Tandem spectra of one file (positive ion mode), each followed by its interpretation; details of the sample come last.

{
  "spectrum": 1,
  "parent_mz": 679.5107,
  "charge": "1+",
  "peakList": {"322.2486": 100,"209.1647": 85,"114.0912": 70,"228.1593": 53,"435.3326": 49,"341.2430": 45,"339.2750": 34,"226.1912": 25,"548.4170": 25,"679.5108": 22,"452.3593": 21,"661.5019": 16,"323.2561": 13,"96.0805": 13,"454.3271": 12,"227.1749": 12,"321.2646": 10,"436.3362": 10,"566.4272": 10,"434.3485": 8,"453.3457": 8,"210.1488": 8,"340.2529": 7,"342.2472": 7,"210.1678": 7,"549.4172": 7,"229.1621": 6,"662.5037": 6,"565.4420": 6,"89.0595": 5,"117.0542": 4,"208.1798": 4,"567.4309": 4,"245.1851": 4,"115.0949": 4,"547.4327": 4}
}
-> Ion formula probably C36H67N6O6+. A better scan would help confirm this. Retention time: 507 s.
Assigned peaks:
- 96.0805: C6H10N+
- 114.0912: C6H12NO+
- 117.0542: C5H9O3+
- 208.1798: C12H22N3+
- 209.1647: C12H21N2O+
- 210.1488: C12H20NO2+
- 226.1912: C12H24N3O+
- 227.1749: C12H23N2O2+
- 228.1593: C12H22NO3+
- 321.2646: C18H33N4O+
- 322.2486: C18H32N3O2+
- 323.2561: C18H33N3O2+•
- 339.2750: C18H35N4O2+
- 341.2430: C18H33N2O4+
- 434.3485: C24H44N5O2+
- 435.3326: C24H43N4O3+
- 452.3593: C24H46N5O3+
- 454.3271: C24H44N3O5+
- 548.4170: C30H54N5O4+
- 565.4420: C30H57N6O4+
- 566.4272: C30H56N5O5+
- 679.5108: C36H67N6O6+ (precursor)

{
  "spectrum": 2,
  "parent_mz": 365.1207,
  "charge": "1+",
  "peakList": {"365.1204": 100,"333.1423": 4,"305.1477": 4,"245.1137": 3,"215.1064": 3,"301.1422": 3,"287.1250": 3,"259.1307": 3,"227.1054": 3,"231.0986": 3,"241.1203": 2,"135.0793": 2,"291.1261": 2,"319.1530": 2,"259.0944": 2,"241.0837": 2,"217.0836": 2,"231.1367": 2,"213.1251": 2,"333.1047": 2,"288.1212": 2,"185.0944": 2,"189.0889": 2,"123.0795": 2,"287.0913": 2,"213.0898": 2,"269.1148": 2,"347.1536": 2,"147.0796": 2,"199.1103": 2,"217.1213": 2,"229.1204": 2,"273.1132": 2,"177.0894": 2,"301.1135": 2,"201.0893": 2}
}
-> Ion formula probably C16H22NaO8+. A better scan would help confirm this. Retention time: 482 s.
Assigned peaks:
- 123.0795: C8H11O+
- 135.0793: C9H11O+
- 147.0796: C10H11O+
- 189.0889: C10H14NaO2+
- 213.0898: C14H13O2+
- 213.1251: C13H18NaO+
- 215.1064: C14H15O2+
- 217.0836: C11H14NaO3+
- 217.1213: C14H17O2+
- 227.1054: C15H15O2+
- 229.1204: C13H18NaO2+
- 231.0986: C12H16NaO3+
- 241.0837: C13H14NaO3+
- 241.1203: C14H18NaO2+
- 245.1137: C13H18NaO3+
- 259.0944: C13H16NaO4+
- 259.1307: C14H20NaO3+
- 269.1148: C15H18NaO3+ loss of CH4O5
- 287.0913: C16H15O5+ loss of H7NaO3
- 287.1250: C15H20NaO4+ loss of CH2O4
- 365.1204: C16H22NaO8+ (precursor)

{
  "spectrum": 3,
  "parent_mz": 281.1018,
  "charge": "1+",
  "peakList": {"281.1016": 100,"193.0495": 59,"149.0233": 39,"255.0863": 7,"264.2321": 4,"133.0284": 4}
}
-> Ion formula probably C14H17O6+. Retention time: 476 s.
Assigned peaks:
- 133.0284: C8H5O2+
- 149.0233: C8H5O3+
- 193.0495: C10H9O4+ loss of C4H8O2
- 255.0863: C12H15O6+ loss of C2H2
- 281.1016: C14H17O6+ (precursor)
Chance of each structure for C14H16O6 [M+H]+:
- O=C1OCCOCCOCCOC(=O)c2cccc1c2 (0.26)
- O=C1OCCOCCOCCOC(=O)c2ccccc21 (in silico) (0.03)
- something else (0.71)

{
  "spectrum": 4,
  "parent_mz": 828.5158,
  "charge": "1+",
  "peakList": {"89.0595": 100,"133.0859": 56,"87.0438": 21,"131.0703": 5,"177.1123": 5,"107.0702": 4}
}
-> Tentatively OCCOCCOCCOCCOCCOCCOCCOCCOCCOCCOCCOCCOCCOCCOCCOCCOCCOCCO (C36H74O19, [M+NH4]+). Retention time: 510 s.
Assigned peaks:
- 87.0438: C4H7O2+
- 89.0595: C4H9O2+
- 107.0702: C4H11O3+
- 131.0703: C6H11O3+
- 133.0859: C6H13O3+
- 177.1123: C8H17O4+
Chance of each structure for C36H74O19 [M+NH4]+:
- OCCOCCOCCOCCOCCOCCOCCOCCOCCOCCOCCOCCOCCOCCOCCOCCOCCOCCO (0.70)
- something else (0.30)

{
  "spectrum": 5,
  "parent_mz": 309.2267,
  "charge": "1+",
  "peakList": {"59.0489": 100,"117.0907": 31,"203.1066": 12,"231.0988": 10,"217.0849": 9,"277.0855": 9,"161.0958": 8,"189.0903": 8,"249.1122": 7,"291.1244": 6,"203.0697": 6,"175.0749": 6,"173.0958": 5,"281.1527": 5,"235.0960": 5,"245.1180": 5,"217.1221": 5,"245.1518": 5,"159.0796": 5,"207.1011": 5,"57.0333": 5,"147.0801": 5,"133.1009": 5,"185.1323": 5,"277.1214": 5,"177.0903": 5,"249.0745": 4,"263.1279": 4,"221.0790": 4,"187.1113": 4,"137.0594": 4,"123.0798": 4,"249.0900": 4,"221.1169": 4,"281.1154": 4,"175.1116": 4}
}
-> Ion C15H33O6+, likely [M+H]+ of C15H32O6; structure open. Class: Organooxygen compounds. Retention time: 490 s.
Assigned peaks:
- 57.0333: C3H5O+
- 59.0489: C3H7O+
- 117.0907: C6H13O2+
- 123.0798: C8H11O+
- 133.1009: C10H13+
- 137.0594: C8H9O2+
- 147.0801: C10H11O+
- 161.0958: C11H13O+
Chance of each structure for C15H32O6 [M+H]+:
- PPG (5), CC(O)COC(C)COC(C)COC(C)COC(C)CO (0.24)
- something else (0.76)

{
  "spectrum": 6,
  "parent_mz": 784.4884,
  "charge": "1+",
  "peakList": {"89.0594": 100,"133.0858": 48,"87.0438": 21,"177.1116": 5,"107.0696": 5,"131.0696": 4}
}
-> Likely HO-PEG17-OH, OCCOCCOCCOCCOCCOCCOCCOCCOCCOCCOCCOCCOCCOCCOCCOCCOCCO (C34H70O18, [M+NH4]+). Retention time: 486 s.
Assigned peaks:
- 87.0438: C4H7O2+
- 89.0594: C4H9O2+ from *CCOCCO
- 107.0696: C4H11O3+ from *OCCOCCO
- 131.0696: C6H11O3+
- 133.0858: C6H13O3+ from *CCOCCOCCO
- 177.1116: C8H17O4+ from *CCOCCOCCOCCO
Chance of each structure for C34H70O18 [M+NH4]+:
- HO-PEG17-OH, OCCOCCOCCOCCOCCOCCOCCOCCOCCOCCOCCOCCOCCOCCOCCOCCOCCO (0.86)
- something else (0.14)

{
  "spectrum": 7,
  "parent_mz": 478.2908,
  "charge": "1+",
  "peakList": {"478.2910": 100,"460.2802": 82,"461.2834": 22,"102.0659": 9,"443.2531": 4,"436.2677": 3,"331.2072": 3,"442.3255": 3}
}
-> Ion C25H40N3O6+, likely [M+H]+ of C25H39N3O6; structure open. Retention time: 509 s.
Assigned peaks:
- 102.0659: C3H8N3O+
- 436.2677: C24H38NO6+ loss of CH2N2
- 443.2531: C25H35N2O5+ loss of H2O + NH3
- 460.2802: C25H38N3O5+ loss of H2O
- 478.2910: C25H40N3O6+ (precursor)

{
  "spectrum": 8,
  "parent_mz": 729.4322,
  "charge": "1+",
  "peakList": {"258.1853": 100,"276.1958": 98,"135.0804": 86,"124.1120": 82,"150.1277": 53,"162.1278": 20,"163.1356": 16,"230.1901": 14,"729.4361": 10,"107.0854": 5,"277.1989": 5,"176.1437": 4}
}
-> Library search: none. Candidate ion formulas, none certain: C40H61N2O10+, score 0.10. Small ions: 162.1278 C11H16N+, 150.1277 C10H16N+, 135.0804 C9H11O+, 124.1120 C8H14N+, 107.0854 C8H11+. Retention time: 506 s.

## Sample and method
Source given for the study: environmental samples
Mass spectrometer: Q Exactive
Preparation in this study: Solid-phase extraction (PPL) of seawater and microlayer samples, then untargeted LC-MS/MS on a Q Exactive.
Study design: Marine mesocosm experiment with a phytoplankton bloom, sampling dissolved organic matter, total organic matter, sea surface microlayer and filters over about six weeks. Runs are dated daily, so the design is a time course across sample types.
Extract: solid-phase extraction (PPL)
Material: dissolved organic matter
Setting: seaspray mesocosm
Project: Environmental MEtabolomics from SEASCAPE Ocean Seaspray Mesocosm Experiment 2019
